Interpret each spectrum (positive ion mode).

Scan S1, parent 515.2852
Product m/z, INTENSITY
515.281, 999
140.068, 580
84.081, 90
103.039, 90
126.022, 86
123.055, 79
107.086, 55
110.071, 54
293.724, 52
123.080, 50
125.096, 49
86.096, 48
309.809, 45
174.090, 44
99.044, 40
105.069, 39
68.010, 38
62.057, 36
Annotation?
Small ions: 107.086 C8H11+, 103.039 C4H7O3+, 86.096 C5H12N+, 84.081 C5H10N+. RT 201 s.

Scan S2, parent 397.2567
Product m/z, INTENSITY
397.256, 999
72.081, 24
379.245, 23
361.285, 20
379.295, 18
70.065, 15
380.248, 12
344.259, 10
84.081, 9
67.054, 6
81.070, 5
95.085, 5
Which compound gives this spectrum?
Losses from the precursor: H2O to 379.245. Small ions: 95.085 C7H11+, 84.081 C5H10N+, 81.070 C6H9+, 72.081 C4H10N+, 70.065 C4H8N+, 67.054 C5H7+. RT 199 s.

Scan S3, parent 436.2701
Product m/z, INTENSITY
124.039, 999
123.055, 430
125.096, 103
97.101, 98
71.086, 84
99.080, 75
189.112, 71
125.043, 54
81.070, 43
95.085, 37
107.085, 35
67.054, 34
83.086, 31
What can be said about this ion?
Small ions: 97.101 C7H13+, 71.086 C5H11+. RT 200 s.

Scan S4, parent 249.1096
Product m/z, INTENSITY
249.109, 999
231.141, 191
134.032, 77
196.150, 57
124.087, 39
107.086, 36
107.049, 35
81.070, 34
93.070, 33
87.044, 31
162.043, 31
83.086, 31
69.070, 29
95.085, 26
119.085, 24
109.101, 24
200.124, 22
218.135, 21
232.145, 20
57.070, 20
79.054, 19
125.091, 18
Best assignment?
Best ion formula, uncertain: C12H18NaO4+. A better scan would help confirm this. RT 202 s.
Peak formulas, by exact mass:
- m/z 57.070 C4H9+
- m/z 69.070 C5H9+
- m/z 79.054 C6H7+
- m/z 81.070 C6H9+
- m/z 83.086 C6H11+
- m/z 87.044 C4H7O2+
- m/z 93.070 C7H9+
- m/z 95.085 C7H11+
- m/z 107.049 C7H7O+
- m/z 107.086 C8H11+
- m/z 109.101 C8H13+
- m/z 119.085 C9H11+
- m/z 249.109 precursor

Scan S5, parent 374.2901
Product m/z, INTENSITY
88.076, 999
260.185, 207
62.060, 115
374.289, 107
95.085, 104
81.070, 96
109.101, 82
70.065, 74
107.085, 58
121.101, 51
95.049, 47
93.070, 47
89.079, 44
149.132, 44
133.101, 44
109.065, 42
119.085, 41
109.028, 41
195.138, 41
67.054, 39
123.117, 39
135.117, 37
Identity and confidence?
Likely formula C20H39NO5 ([M+H]+, ion C20H40NO5+). A better scan would help confirm this. RT 201 s.
Peak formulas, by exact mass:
- m/z 62.060 C2H8NO+
- m/z 70.065 C4H8N+
- m/z 81.070 C6H9+
- m/z 88.076 C4H10NO+
- m/z 93.070 C7H9+
- m/z 95.049 C6H7O+
- m/z 95.085 C7H11+
- m/z 107.085 C8H11+
- m/z 109.028 C6H5O2+
- m/z 109.065 C7H9O+
- m/z 109.101 C8H13+
- m/z 119.085 C9H11+
- m/z 133.101 C10H13+
- m/z 149.132 C11H17+
- m/z 195.138 C12H19O2+
- m/z 260.185 C13H26NO4+
- m/z 374.289 precursor

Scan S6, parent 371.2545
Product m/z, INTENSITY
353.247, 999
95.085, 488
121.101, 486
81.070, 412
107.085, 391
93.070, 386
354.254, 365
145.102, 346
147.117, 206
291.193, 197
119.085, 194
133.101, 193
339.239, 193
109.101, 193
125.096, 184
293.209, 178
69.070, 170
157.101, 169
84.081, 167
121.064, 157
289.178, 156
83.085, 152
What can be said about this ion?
Losses from the precursor: C6H6 to 293.209. Small ions: 147.117 C11H15+, 145.102 C11H13+, 133.101 C10H13+, 109.101 C8H13+, 107.085 C8H11+, 95.085 C7H11+, 84.081 C5H10N+, 83.085 C6H11+, 81.070 C6H9+, 69.070 C5H9+. RT 202 s.

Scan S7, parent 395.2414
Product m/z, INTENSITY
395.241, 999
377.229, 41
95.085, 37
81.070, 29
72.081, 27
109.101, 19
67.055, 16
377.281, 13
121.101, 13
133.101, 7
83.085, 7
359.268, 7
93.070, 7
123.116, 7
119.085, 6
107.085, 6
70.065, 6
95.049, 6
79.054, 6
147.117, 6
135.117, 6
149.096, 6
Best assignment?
Losses from the precursor: H2O to 377.229. Small ions: 147.117 C11H15+, 135.117 C10H15+, 119.085 C9H11+, 109.101 C8H13+, 95.085 C7H11+, 93.070 C7H9+, 83.085 C6H11+, 81.070 C6H9+, 79.054 C6H7+, 72.081 C4H10N+, 70.065 C4H8N+, 67.055 C5H7+. RT 202 s.

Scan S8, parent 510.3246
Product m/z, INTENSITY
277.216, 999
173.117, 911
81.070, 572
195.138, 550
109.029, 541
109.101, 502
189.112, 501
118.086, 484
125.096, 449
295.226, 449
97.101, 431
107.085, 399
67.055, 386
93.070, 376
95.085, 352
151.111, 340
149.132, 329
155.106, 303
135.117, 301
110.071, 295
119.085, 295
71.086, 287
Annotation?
Best ion formula, uncertain: C24H48NO10+. A better scan would help confirm this. RT 199 s.
Peak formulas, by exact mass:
- m/z 67.055 C5H7+
- m/z 71.086 C5H11+
- m/z 81.070 C6H9+
- m/z 93.070 C7H9+
- m/z 95.085 C7H11+
- m/z 97.101 C7H13+
- m/z 107.085 C8H11+
- m/z 109.029 C6H5O2+
- m/z 109.101 C8H13+
- m/z 119.085 C9H11+
- m/z 125.096 C8H13O+
- m/z 135.117 C10H15+
- m/z 149.132 C11H17+
- m/z 151.111 C10H15O+
- m/z 155.106 C9H15O2+
- m/z 173.117 C9H17O3+
- m/z 189.112 C9H17O4+
- m/z 195.138 C12H19O2+
- m/z 277.216 C18H29O2+

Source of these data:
Sample origin: Mus musculus
Instrument: Q Exactive
Study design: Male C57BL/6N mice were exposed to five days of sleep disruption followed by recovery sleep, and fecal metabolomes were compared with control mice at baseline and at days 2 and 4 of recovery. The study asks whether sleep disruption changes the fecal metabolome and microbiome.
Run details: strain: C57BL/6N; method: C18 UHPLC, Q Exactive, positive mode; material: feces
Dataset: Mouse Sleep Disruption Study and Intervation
